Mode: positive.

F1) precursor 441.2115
strong (>30%): 123.0417 137.0575 [C6H10NaO2+] 181.0836 [C8H14NaO3+] 237.1100 [C11H18NaO4+]
medium (5-30%): 121.0625 [C6H10NaO+] 163.0731 [C8H12NaO2+] 165.0523 [C7H10NaO3+] 179.0679 [C8H12NaO3+] 193.0838 [C9H14NaO3+] 195.0992 [C9H16NaO3+] 197.0782 [C8H14NaO4+] 209.0785 [C9H14NaO4+] 223.0939 [C10H16NaO4+] 235.1304 [C12H20NaO3+] 251.1253 [C12H20NaO4+] 267.1204 [C12H20NaO5+] 311.1466 [C14H24NaO6+] 441.2096 [C20H34NaO9+ (precursor)]
Identity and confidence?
C20H34NaO9+; most likely C20H34O9 as [M+Na]+. No structure assigned. Elutes at 10.7 min.

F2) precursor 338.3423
strong (>30%): 209.0788 321.3155 [C22H41O+ (NH3 lost)] 338.3421 [C22H44NO+ (precursor)]
medium (5-30%): 109.1014 [C8H13+] 111.0803 [C7H11O+] 111.1170 [C8H15+] 114.0914 [C6H12NO+] 121.1012 [C9H13+] 123.0421 123.1169 [C9H15+] 128.1068 [C7H14NO+] 135.1170 [C10H15+] 137.0574 149.1326 [C11H17+] 163.1482 [C12H19+] 223.0944 297.1319 303.3049 [C22H39+ (H2O + NH3 lost)]
Annotation?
Tentatively the lipid FA 22:1 amide (C22H43NO, [M+H]+). Elutes at 10.8 min.

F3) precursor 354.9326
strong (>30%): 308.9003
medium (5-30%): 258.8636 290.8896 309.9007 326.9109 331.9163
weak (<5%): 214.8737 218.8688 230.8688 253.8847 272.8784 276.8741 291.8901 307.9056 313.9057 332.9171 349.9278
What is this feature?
Reads as inorganic or metal-containing ion. Elutes at 10.8 min.

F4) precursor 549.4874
strong (>30%): 109.1014 [C8H13+] 549.4876 [C35H65O4+ (precursor)]
medium (5-30%): 111.1169 [C8H15+] 121.1013 [C9H13+] 123.0417 123.0807 [C8H11O+] 123.1171 [C9H15+] 125.1324 [C9H17+] 135.1169 [C10H15+] 137.0575 137.1325 [C10H17+] 151.1489 [C11H19+] 197.0786 211.0943 221.2268 [C16H29+] 237.2214 [C16H29O+] 239.2372 [C16H31O+] 313.9862
Annotation?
Ion formula probably C35H65O4+. A better scan would help confirm this. Elutes at 10.8 min.

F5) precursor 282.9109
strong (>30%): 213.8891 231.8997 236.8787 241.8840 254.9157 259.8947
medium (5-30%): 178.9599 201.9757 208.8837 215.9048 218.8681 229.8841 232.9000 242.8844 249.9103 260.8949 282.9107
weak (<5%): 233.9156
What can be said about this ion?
Reads as inorganic or metal-containing ion. Elutes at 10.9 min.

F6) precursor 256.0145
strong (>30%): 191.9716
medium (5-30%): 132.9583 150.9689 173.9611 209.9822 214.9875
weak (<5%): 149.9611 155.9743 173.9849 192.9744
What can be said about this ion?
Reads as inorganic or metal-containing ion. Elutes at 11.2 min.

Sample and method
Acquired on: Q Exactive
Preparation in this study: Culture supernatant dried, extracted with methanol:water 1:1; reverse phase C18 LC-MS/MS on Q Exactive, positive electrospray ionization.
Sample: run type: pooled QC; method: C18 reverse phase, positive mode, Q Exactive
Project: Populus trees 153 microbial isolates
Keywords: Populus tree, Plant-microbiome
Repository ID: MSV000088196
